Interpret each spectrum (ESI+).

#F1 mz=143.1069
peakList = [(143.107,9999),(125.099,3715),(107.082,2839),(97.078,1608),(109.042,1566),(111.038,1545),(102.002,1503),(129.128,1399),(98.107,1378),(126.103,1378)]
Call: The ion is C8H15O2+. Observed at 0.8 min.

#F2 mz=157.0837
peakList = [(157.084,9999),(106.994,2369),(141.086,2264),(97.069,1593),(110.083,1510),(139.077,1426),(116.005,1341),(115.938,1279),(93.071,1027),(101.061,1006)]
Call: Ion formula probably C6H14NaO3+. This ion alone may not settle the call. Observed at 0.8 min.

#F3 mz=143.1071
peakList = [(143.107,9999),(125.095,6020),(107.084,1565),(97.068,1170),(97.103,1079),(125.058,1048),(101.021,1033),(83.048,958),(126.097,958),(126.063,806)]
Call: C8H15O2+; most likely C8H14O2 as [M+H]+. No structure assigned. Observed at 0.8 min.

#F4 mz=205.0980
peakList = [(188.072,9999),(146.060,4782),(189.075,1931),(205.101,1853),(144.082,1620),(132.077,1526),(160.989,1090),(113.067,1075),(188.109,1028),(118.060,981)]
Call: Tentatively 2-(1H-indol-3-ylmethylamino)acetic acid, O=C(O)CNCc1c[nH]c2ccccc12 (C11H12N2O2, [M+H]+). Estimated probability 0.60. Observed at 0.8 min.
Assigned peaks: m/z 144.082 C10H10N+ (CH3NO2 lost); m/z 146.060 C9H8NO+ (C2H5NO lost); m/z 188.072 C11H10NO2+ (NH3 lost); m/z 205.101 C11H13N2O2+ (precursor)
Possible structures for C11H12N2O2 [M+H]+ (probability): 0.60 2-(1H-indol-3-ylmethylamino)acetic acid, O=C(O)CNCc1c[nH]c2ccccc12; 0.08 Tryptophan, NC(Cc1c[nH]c2ccccc12)C(=O)O; 0.32 none of these

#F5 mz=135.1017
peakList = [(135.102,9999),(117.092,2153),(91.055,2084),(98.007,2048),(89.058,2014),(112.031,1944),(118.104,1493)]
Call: C6H15O3+; most likely C6H14O3 as [M+H]+. No structure assigned. Observed at 0.8 min.

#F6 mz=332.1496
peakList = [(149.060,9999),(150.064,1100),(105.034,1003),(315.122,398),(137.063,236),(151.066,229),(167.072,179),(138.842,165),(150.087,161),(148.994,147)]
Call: [M+NH4]+ of C18H18O5; probably Diethylene glycol dibenzoate, O=C(OCCOCCOC(=O)c1ccccc1)c1ccccc1 or a near isomer. Estimated probability 0.87. Observed at 0.8 min.
Assigned peaks: m/z 105.034 C7H5O+; m/z 149.060 C9H9O2+
Possible structures for C18H18O5 [M+NH4]+ (probability): 0.47 Diethylene glycol dibenzoate, O=C(OCCOCCOC(=O)c1ccccc1)c1ccccc1; 0.53 none of these

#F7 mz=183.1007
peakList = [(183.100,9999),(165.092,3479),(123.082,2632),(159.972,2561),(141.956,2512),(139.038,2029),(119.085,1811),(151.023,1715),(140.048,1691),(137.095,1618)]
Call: Neutral losses: H2O to 165.092, CH2O2 to 137.095, CH2O2 + H2O to 119.085. Observed at 0.9 min.

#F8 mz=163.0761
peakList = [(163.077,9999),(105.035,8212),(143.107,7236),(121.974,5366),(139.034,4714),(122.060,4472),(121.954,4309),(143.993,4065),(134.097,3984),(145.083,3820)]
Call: Ion formula probably C10H11O2+. Some main peaks are unassigned, so the spectrum may be mixed. Observed at 0.9 min.

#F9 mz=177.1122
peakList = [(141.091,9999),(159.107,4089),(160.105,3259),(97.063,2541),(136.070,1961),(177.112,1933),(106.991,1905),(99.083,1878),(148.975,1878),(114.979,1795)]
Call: The ion is C8H17O4+. A better scan would help confirm this. Some main peaks are unassigned, so the spectrum may be mixed. Observed at 0.9 min.

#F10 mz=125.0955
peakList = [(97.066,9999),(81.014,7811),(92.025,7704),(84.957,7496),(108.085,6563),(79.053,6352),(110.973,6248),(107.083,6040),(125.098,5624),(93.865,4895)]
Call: Ion formula probably C8H13O+. A better scan would help confirm this. Observed at 0.9 min.

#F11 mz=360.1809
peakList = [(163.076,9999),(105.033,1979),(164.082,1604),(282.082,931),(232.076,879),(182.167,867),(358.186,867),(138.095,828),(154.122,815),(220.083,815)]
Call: Ion formula probably C20H26NO5+. A better scan would help confirm this. Estimated probability 0.89. Observed at 0.9 min.
Assigned peaks: m/z 105.033 C7H5O+; m/z 163.076 C10H11O2+

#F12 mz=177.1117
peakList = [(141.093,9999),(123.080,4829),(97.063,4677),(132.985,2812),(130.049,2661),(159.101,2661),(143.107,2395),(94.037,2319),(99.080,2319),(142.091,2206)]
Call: The ion is C8H17O4+. A better scan would help confirm this. Some main peaks are unassigned, so the spectrum may be mixed. Observed at 0.9 min.

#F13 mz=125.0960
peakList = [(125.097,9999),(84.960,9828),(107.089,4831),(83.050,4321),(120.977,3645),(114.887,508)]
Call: The ion is C8H13O+. A better scan would help confirm this. Observed at 0.9 min.

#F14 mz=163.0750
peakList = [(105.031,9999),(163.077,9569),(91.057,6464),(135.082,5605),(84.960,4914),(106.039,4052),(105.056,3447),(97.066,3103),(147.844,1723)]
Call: Ion formula probably C10H11O2+. A better scan would help confirm this. Some main peaks are unassigned, so the spectrum may be mixed. Observed at 1.0 min.

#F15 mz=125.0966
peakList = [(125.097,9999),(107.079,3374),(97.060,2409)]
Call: Ion formula probably C8H13O+. A better scan would help confirm this. Observed at 1.0 min.

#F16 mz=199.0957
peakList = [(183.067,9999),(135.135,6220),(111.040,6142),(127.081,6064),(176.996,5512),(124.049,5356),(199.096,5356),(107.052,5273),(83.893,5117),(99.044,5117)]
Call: Unknown. Observed at 1.0 min.

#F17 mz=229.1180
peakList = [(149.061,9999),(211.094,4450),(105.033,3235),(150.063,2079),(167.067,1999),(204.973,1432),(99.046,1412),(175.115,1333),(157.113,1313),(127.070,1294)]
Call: No confident match or formula. Observed at 1.0 min.

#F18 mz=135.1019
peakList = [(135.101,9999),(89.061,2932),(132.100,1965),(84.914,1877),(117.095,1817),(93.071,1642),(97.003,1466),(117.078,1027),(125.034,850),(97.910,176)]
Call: C6H15O3+; most likely C6H14O3 as [M+H]+. No structure assigned. Observed at 1.0 min.

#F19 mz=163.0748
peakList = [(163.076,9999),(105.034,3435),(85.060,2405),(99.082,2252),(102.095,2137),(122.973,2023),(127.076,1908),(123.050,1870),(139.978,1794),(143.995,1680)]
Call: Ion formula probably C10H11O2+. A better scan would help confirm this. Observed at 1.0 min.

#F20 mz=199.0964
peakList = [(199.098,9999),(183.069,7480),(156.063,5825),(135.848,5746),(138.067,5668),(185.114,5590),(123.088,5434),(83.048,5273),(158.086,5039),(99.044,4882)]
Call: Ion formula probably C10H15O4+. A better scan would help confirm this. Some main peaks are unassigned, so the spectrum may be mixed. Observed at 1.0 min.

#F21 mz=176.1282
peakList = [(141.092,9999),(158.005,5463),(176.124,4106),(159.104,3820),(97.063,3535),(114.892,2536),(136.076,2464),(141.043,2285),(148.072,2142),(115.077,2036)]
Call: Ion formula probably C8H18NO3+. Some main peaks are unassigned, so the spectrum may be mixed. Observed at 1.0 min.

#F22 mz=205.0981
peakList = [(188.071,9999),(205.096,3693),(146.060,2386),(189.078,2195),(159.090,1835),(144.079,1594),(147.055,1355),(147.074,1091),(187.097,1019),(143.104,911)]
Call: C11H13N2O2+; most likely C11H12N2O2 as [M+H]+. No structure assigned. Estimated probability 0.85. Observed at 1.0 min.
Assigned peaks: m/z 146.060 C9H8NO+ (C2H5NO lost); m/z 147.055 C8H7N2O+ (C3H6O lost); m/z 188.071 C11H10NO2+ (NH3 lost)
Possible structures for C11H12N2O2 [M+H]+ (probability): 0.25 Tryptophan, NC(Cc1c[nH]c2ccccc12)C(=O)O; 0.12 2-(1H-indol-3-ylmethylamino)acetic acid, O=C(O)CNCc1c[nH]c2ccccc12; 0.63 none of these

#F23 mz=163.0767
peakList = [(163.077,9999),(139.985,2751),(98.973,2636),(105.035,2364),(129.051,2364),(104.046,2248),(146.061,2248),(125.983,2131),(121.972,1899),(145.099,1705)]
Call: Ion formula probably C10H11O2+. A better scan would help confirm this. Some main peaks are unassigned, so the spectrum may be mixed. Observed at 1.1 min.

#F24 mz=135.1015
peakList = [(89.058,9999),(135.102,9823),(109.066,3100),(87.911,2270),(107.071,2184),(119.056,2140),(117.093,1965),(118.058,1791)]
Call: The ion is C6H15O3+. A better scan would help confirm this. Some main peaks are unassigned, so the spectrum may be mixed. Observed at 1.1 min.

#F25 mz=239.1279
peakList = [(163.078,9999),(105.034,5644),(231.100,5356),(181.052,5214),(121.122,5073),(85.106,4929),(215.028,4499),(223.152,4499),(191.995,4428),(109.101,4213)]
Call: Ion formula probably C13H19O4+. A better scan would help confirm this. Some main peaks are unassigned, so the spectrum may be mixed. Observed at 1.1 min.

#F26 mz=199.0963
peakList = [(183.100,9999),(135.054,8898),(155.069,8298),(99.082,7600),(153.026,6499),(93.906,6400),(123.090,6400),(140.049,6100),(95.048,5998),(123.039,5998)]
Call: The ion is C10H15O4+. A better scan would help confirm this. Some main peaks are unassigned, so the spectrum may be mixed. Observed at 1.1 min.

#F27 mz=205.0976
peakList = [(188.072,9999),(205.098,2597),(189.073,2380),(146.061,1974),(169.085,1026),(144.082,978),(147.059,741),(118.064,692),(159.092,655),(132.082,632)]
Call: C11H13N2O2+; most likely C11H12N2O2 as [M+H]+. No structure assigned. Estimated probability 0.90. Observed at 1.1 min.
Assigned peaks: m/z 132.082 C9H10N+ (C2H3NO2 lost); m/z 144.082 C10H10N+ (CH3NO2 lost); m/z 146.061 C9H8NO+ (C2H5NO lost); m/z 159.092 C10H11N2+ (CH2O2 lost); m/z 188.072 C11H10NO2+ (NH3 lost); m/z 205.098 C11H13N2O2+ (precursor)
Possible structures for C11H12N2O2 [M+H]+ (probability): 0.25 Tryptophan, NC(Cc1c[nH]c2ccccc12)C(=O)O; 0.03 2-(1H-indol-3-ylmethylamino)acetic acid, O=C(O)CNCc1c[nH]c2ccccc12; 0.72 none of these

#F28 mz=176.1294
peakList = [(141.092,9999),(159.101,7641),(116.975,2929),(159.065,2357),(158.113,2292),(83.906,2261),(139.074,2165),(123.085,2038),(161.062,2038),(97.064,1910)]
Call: The ion is C8H18NO3+. Observed at 1.2 min.

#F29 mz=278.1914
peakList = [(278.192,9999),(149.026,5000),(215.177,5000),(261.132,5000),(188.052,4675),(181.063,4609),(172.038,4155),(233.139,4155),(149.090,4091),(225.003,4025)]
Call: Ion formula probably C20H24N+. A better scan would help confirm this. Some main peaks are unassigned, so the spectrum may be mixed. Observed at 1.2 min.

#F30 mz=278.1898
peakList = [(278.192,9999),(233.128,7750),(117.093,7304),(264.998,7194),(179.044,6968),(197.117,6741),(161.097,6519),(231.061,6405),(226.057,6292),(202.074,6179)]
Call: Ion formula probably C20H24N+. A better scan would help confirm this. Some main peaks are unassigned, so the spectrum may be mixed. Observed at 1.2 min.

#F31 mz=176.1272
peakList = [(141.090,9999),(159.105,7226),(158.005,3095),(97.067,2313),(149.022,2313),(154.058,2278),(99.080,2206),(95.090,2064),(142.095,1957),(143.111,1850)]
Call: The ion is C8H18NO3+. A better scan would help confirm this. Observed at 1.3 min.

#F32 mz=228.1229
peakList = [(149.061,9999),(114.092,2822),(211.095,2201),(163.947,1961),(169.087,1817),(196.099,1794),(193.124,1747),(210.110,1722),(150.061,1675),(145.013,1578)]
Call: Ion formula probably C11H18NO4+. A better scan would help confirm this. Observed at 1.3 min.

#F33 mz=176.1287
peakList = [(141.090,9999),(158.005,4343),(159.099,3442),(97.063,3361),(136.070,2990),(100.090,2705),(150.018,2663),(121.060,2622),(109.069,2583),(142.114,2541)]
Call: Ion formula probably C8H18NO3+. Some main peaks are unassigned, so the spectrum may be mixed. Observed at 1.3 min.

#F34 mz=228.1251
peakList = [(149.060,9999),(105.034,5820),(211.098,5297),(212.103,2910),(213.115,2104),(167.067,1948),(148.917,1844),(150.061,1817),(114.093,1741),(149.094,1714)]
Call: Ion formula probably C11H18NO4+. Observed at 1.3 min.

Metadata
Organism or sample type: Homo sapiens
Instrument: maXis
Preparation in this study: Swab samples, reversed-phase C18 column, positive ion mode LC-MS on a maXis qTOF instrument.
Run details: method: C18 column, positive mode, maXis; material: skin swab, head
Dataset: Surferbiome Morocco
MassIVE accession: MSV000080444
